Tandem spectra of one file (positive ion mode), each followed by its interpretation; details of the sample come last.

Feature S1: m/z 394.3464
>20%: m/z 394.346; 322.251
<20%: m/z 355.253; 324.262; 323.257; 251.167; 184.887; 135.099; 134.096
[M+H]+ of C28H43N; best candidate, uncertain: DODPA, CC(C)(C)CC(C)(C)c1ccc(Nc2ccc(C(C)(C)CC(C)(C)C)cc2)cc1. Class: Benzene and substituted derivatives. Confidence 0.69. Elutes at 581 s.
Candidates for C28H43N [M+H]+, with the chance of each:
  DODPA, CC(C)(C)CC(C)(C)c1ccc(Nc2ccc(C(C)(C)CC(C)(C)C)cc2)cc1 0.69
  CCCCCC(C)(C)c1ccc(Nc2ccc(C(C)(C)CCCCC)cc2)cc1 0.12
  CCC(C)(C)C(C)(C)c1ccc(Nc2ccc(C(C)(C)C(C)(C)CC)cc2)cc1 0.04
  other 0.15
Peaks:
  394.346 = C28H44N+ (precursor)
  322.251 = C23H32N+ loss of C5H12
  134.096 = C9H12N+

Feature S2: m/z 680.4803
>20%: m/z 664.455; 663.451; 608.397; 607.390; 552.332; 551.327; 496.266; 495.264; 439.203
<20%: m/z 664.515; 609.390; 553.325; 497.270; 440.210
Likely Tris(2,4-di-tert-butylphenyl)phosphate, CC(C)(C)c1ccc(OP(=O)(Oc2ccc(C(C)(C)C)cc2C(C)(C)C)Oc2ccc(C(C)(C)C)cc2C(C)(C)C)c(C(C)(C)C)c1 (C42H63O4P, [M+NH4]+). Class: Organic phosphoric acids and derivatives. Confidence 0.80. Elutes at 645 s.
Candidates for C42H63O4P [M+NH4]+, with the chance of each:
  Tris(2,4-di-tert-butylphenyl)phosphate, CC(C)(C)c1ccc(OP(=O)(Oc2ccc(C(C)(C)C)cc2C(C)(C)C)Oc2ccc(C(C)(C)C)cc2C(C)(C)C)c(C(C)(C)C)c1 0.80
  other 0.20
Peaks:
  663.451 = C42H64O4P+ loss of NH3
  608.397 = C38H57O4P+•
  607.390 = C38H56O4P+ loss of C4H11N
  551.327 = C34H48O4P+ loss of C8H19N
  495.264 = C30H40O4P+ loss of C12H27N
  439.203 = C26H32O4P+

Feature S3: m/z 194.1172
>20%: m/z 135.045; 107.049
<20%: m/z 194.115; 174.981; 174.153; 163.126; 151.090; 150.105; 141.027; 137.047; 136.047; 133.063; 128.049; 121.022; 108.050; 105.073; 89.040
Best ion formula, uncertain: C11H16NO2+. A better scan would help confirm this. Elutes at 16 s.

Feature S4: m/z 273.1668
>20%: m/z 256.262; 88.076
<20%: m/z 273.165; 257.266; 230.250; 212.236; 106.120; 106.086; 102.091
Formula: undetermined. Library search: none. Elutes at 310 s.

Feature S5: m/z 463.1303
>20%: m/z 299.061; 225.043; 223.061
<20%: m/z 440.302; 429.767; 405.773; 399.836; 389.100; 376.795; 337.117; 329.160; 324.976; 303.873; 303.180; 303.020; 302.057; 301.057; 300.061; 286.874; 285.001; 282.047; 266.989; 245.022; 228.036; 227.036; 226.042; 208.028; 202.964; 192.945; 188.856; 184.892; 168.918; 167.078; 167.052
Best ion formula, uncertain: C23H22F3N2O3S+. Confidence 0.84. Elutes at 456 s.
Peaks:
  389.100 = C21H19F2O3S+ loss of C2H3FN2
  303.020 = C15H6F3N2S+ loss of C8H16O3
  301.057 = C16H8F3N2O+ loss of C7H14O2S
  299.061 = C16H9F2N2O2+ loss of C7H13FOS
  223.061 = C14H9NO2+•
  167.078 = C6H10F3N2+

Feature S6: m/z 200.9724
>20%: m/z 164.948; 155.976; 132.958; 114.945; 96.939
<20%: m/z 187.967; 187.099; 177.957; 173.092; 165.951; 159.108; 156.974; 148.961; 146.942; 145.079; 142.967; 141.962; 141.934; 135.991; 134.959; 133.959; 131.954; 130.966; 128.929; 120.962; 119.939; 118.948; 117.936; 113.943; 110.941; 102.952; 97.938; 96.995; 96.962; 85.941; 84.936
Reads as inorganic or metal-containing ion. Confidence 0.65. Elutes at 729 s.

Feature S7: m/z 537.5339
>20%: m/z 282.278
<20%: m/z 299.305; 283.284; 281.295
[M+H]+ of C34H68N2O2; a weak lead is N-[2-(hexadecanoylamino)ethyl]hexadecanamide, CCCCCCCCCCCCCCCC(=O)NCCNC(=O)CCCCCCCCCCCCCCC or something close to it. Class: Fatty Acyls. Confidence 0.68. Elutes at 671 s.
Candidates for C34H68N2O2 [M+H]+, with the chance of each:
  N-[2-(hexadecanoylamino)ethyl]hexadecanamide, CCCCCCCCCCCCCCCC(=O)NCCNC(=O)CCCCCCCCCCCCCCC 0.68
  other 0.32
Peaks:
  299.305 = C18H39N2O+
  282.278 = C18H36NO+
  281.295 = C18H37N2+

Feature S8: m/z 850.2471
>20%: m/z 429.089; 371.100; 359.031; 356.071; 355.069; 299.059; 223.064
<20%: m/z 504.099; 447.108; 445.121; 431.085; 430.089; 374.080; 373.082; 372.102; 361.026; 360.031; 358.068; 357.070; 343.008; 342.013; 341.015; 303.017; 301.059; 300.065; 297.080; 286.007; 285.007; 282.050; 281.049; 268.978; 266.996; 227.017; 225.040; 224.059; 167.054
Reads as siloxane background ion. Confidence 0.95. Elutes at 604 s.

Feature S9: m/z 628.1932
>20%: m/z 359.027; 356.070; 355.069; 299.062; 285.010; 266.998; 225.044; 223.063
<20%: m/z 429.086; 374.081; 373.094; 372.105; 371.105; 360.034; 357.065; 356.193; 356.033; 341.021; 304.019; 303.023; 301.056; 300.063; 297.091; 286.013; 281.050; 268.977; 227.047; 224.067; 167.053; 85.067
Reads as siloxane background ion. Confidence 0.95. Elutes at 529 s.

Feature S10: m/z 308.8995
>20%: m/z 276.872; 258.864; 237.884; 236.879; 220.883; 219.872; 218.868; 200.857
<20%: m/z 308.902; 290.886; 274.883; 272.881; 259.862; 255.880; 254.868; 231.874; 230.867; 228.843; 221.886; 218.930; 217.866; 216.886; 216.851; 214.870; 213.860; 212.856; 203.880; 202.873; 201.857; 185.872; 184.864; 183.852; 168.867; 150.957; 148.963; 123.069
Reads as inorganic or metal-containing ion. Confidence 0.80. Elutes at 730 s.

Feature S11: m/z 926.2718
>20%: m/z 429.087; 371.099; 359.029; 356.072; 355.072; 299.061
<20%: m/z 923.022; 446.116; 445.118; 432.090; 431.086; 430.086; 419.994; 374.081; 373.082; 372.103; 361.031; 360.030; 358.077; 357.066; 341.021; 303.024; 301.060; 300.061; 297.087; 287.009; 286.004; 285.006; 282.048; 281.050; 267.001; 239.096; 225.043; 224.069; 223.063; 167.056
Reads as siloxane background ion. Confidence 0.95. Elutes at 626 s.

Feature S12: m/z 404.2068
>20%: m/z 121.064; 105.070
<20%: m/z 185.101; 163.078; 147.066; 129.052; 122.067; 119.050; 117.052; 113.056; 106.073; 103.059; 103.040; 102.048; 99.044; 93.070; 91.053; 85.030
Best ion formula, uncertain: C22H30NO6+. This ion alone may not settle the call. Confidence 0.73. Elutes at 315 s.
Peaks:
  147.066 = C6H11O4+
  121.064 = C8H9O+
  105.070 = C8H9+
  93.070 = C7H9+

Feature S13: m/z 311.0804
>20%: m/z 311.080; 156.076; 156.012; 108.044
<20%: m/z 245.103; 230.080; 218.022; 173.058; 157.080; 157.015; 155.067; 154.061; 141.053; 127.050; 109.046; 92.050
Likely Sulfadimethoxine, COc1cc(NS(=O)(=O)c2ccc(N)cc2)nc(OC)n1 (C12H14N4O4S, [M+H]+). Class: Benzene and substituted derivatives. Confidence 0.78. Elutes at 228 s.
Candidates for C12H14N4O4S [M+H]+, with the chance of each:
  Sulfadimethoxine, COc1cc(NS(=O)(=O)c2ccc(N)cc2)nc(OC)n1 0.78
  sulphamoprine, COc1cc(OC)nc(NS(=O)(=O)c2ccc(N)cc2)n1 0.09
  Sulfadoxine, COc1ncnc(NS(=O)(=O)c2ccc(N)cc2)c1OC 0.05
  other 0.08
Peaks:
  311.080 = C12H15N4O4S+ (precursor)
  245.103 = C12H13N4O2+ loss of H2O2S
  230.080 = C11H10N4O2+•
  218.022 = C6H8N3O4S+ (piece *S(=O)(=O)Nc1cc(OC)nc(OC)n1)
  173.058 = C9H7N3O+•
  156.076 = C6H10N3O2+ (piece *Nc1cc(OC)nc(OC)n1)
  156.012 = C6H6NO2S+ (piece *S(=O)(=O)c1ccc(N)cc1)
  154.061 = C6H8N3O2+ (piece *Nc1cc(OC)nc(OC)n1)
  108.044 = C6H6NO+
  92.050 = C6H6N+ (piece *c1ccc(N)cc1)

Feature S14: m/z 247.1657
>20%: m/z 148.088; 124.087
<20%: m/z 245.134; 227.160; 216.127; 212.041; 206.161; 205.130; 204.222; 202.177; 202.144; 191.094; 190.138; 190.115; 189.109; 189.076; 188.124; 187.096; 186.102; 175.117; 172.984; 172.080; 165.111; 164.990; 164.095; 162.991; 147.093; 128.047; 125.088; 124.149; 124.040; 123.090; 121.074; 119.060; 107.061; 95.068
The ion is C12H19N6+. A better scan would help confirm this. Confidence 0.97. Elutes at 727 s.
Peaks:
  186.102 = C11H12N3+ loss of CH7N3
  148.088 = C8H10N3+ loss of C4H9N3
  124.087 = C6H10N3+ loss of C6H9N3
  119.060 = C7H7N2+ loss of C5H12N4
  107.061 = C6H7N2+ loss of C6H12N4

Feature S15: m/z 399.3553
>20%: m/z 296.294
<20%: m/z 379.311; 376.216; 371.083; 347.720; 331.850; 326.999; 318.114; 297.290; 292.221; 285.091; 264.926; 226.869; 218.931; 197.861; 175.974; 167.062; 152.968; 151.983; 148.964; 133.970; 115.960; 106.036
Likely pendecamaine, CCCCCCCCCCCCCCCC(=O)NCCC[N+](C)(C)CC(=O)[O-] or a close isomer (C23H46N2O3, [M+H]+). A better scan would help confirm this. Confidence 0.73. Elutes at 384 s.
Candidates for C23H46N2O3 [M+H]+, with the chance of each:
  pendecamaine, CCCCCCCCCCCCCCCC(=O)NCCC[N+](C)(C)CC(=O)[O-] 0.73
  other 0.27
Peaks:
  297.290 = C18H37N2O+ loss of C5H10O2
  296.294 = C19H38NO+ loss of C4H9NO2

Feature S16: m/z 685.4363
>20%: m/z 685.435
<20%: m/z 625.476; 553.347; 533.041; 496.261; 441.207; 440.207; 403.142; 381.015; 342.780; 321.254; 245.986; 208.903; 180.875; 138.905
Best ion formula, uncertain: C42H63NaO4P+. A better scan would help confirm this. Elutes at 643 s.

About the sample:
Mass spectrometer: impact
This injection: method: C18 RP-UHPLC, Bruker Maxis Impact, positive ESI; run type: blank
Dataset: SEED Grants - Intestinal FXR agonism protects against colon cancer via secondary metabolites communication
